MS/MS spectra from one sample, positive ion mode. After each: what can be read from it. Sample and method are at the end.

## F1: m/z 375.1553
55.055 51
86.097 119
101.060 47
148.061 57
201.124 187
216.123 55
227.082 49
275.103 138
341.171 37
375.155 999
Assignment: Formula candidates: C19H23N2O6+ (89% of fragment height). If right, neutral C19H22N2O6, [M+H]+. Under C19H23N2O6+: fragment formulas: 275.103 C14H15N2O4+, 227.082 C13H11N2O2+, 216.123 C10H18NO4+, 201.124 C9H17N2O3+, 148.061 C5H10NO4+, 101.060 C5H9O2+, 86.097 C5H12N+, 55.055 C4H7+. tR 0.6 min.

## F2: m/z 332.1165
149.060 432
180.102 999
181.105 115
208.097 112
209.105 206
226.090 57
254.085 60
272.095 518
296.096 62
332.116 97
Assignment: Mass differences fit C2H4O2 to 272.095. Formula candidates: C14H22NO6S+ (97% of fragment height). If right, neutral C14H21NO6S, [M+H]+. Under C14H22NO6S+: assigned ions: 296.096 C14H18NO4S+, 272.095 C12H18NO4S+, 254.085 C12H16NO3S+, 226.090 C11H16NO2S+, 208.097 C11H14NO3+, 180.102 C10H14NO2+, 149.060 C9H9O2+. tR 1.4 min.

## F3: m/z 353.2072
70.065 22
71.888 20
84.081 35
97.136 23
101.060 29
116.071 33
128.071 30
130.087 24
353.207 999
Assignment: Best ion formula, uncertain: C18H29N2O5+. Confidence 0.81. tR 2.0 min.
Assigned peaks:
m/z 70.065 C4H8N+
m/z 84.081 C5H10N+
m/z 101.060 C5H9O2+
m/z 116.071 C5H10NO2+
m/z 128.071 C6H10NO2+
m/z 130.087 C6H12NO2+
m/z 353.207 precursor

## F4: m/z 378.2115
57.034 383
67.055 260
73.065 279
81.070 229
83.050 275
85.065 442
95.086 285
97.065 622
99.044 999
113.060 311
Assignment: Small ions: 113.060 C6H9O2+, 99.044 C5H7O2+, 97.065 C6H9O+, 95.086 C7H11+, 85.065 C5H9O+, 83.050 C5H7O+, 81.070 C6H9+, 73.065 C4H9O+, 67.055 C5H7+, 57.034 C3H5O+. Formula candidates: C17H32NO8+ (84% of fragment height). tR 4.9 min.

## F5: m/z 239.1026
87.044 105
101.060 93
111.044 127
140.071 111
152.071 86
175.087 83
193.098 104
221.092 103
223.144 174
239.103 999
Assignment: Ion C11H15N2O4+, likely [M+H]+ of C11H14N2O4; structure open. Confidence 0.84. tR 0.4 min.
Structure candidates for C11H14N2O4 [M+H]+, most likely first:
4-AHCP, NC(CC1=CCCCc2o[nH]c(=O)c21)C(=O)O, p=6%
2-(pyridin-3-ylmethylamino)pentanedioic acid, O=C(O)CCC(NCc1cccnc1)C(=O)O, p=4%
none of these, p=90%
Assigned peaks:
m/z 87.044 C4H7O2+
m/z 101.060 C5H9O2+
m/z 111.044 C6H7O2+
m/z 140.071 C7H10NO2+ (C4H5NO2 lost)
m/z 152.071 C8H10NO2+ (C3H5NO2 lost)
m/z 175.087 C10H11N2O+ (CH2O2 + H2O lost)
m/z 193.098 C10H13N2O2+ (CH2O2 lost)
m/z 221.092 C11H13N2O3+ (H2O lost)
m/z 239.103 precursor

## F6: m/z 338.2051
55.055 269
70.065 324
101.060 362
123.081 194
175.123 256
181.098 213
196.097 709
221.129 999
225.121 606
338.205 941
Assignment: Ion C15H29N3NaO4+, likely [M+Na]+ of C15H29N3O4; structure open. Another ion of the same compound would help confirm this. Confidence 0.76. tR 2.7 min.
Assigned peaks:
m/z 55.055 C4H7+
m/z 70.065 C4H8N+
m/z 101.060 C5H9O2+
m/z 123.081 C8H11O+
m/z 175.123 C11H15N2+
m/z 181.098 C9H13N2O2+
m/z 196.097 C10H14NO3+
m/z 221.129 C12H17N2O2+
m/z 225.121 C9H18N2NaO3+
m/z 338.205 precursor

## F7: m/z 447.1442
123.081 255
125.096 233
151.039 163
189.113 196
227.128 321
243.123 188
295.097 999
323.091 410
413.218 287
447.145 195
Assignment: Formula candidates: C26H23O7+ (78% of fragment height). Under C26H23O7+: fragments: 323.091 C19H15O5+, 295.097 C18H15O4+, 151.039 C8H7O3+, 125.096 C8H13O+, 123.081 C8H11O+. tR 3.8 min.

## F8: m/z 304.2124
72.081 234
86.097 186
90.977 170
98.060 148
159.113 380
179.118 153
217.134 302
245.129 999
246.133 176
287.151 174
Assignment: Best ion formula, uncertain: C15H30NO5+. The call may need more than this one scan. Some main peaks are unassigned, so the spectrum may be mixed. tR 1.0 min.

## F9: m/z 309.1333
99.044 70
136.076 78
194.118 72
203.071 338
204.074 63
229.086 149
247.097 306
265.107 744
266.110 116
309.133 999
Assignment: Best ion formula, uncertain: C16H21O6+. Confidence 0.68. tR 2.7 min.
Assigned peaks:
m/z 99.044 C5H7O2+
m/z 203.071 C12H11O3+
m/z 229.086 C14H13O3+ (C2H8O3 lost)
m/z 247.097 C14H15O4+ (C2H6O2 lost)
m/z 265.107 C14H17O5+ (C2H4O lost)
m/z 309.133 precursor

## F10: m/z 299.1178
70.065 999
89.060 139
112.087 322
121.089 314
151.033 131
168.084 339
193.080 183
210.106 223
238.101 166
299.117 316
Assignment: Small ions: 112.087 C5H10N3+, 89.060 C4H9O2+, 70.065 C4H8N+. Formula candidates: C12H19N4O3S+ (93% of fragment height). tR 1.2 min.

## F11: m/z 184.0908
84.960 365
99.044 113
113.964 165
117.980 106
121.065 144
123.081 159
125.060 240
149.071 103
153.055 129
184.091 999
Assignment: Small ions: 123.081 C8H11O+. tR 2.4 min.

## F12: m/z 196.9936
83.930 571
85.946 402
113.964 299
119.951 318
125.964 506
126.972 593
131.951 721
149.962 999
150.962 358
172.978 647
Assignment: No confident match or formula. tR 8.5 min.

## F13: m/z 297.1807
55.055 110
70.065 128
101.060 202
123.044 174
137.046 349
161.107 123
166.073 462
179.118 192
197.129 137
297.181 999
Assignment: Best ion formula, uncertain: C15H25N2O4+. The call may need more than this one scan. Confidence 0.62. tR 0.4 min.
Assigned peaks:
m/z 55.055 C4H7+
m/z 70.065 C4H8N+
m/z 101.060 C5H9O2+
m/z 123.044 C7H7O2+
m/z 161.107 C10H13N2+
m/z 179.118 C10H15N2O+
m/z 197.129 C10H17N2O2+
m/z 297.181 precursor

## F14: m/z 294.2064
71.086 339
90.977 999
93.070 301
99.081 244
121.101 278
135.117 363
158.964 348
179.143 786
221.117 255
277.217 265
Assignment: Ion C17H28NO3+, likely [M+NH4]+ of C17H24O3; structure open. Confidence 0.81. tR 5.6 min.
Assigned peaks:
m/z 71.086 C5H11+
m/z 93.070 C7H9+
m/z 99.081 C6H11O+
m/z 121.101 C9H13+
m/z 135.117 C10H15+
m/z 179.143 C12H19O+
m/z 221.117 C13H17O3+ (C4H11N lost)

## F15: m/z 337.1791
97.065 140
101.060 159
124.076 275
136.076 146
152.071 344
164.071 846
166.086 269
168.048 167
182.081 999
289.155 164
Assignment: Formula candidates: C14H29N2O5S+ (84% of fragment height). If right, neutral C14H28N2O5S, [M+H]+. Under C14H29N2O5S+: fragment formulas: 182.081 C9H12NO3+, 168.048 C8H10NOS+, 166.086 C9H12NO2+, 164.071 C9H10NO2+, 152.071 C8H10NO2+, 136.076 C8H10NO+, 124.076 C7H10NO+, 101.060 C5H9O2+, 97.065 C6H9O+. tR 3.0 min.

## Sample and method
Sample origin: Homo sapiens
MS platform: Q Exactive
Study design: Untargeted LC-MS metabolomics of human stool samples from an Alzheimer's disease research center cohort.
Sample metadata: material: stool
Title: U19 Stanford ADRC Samples
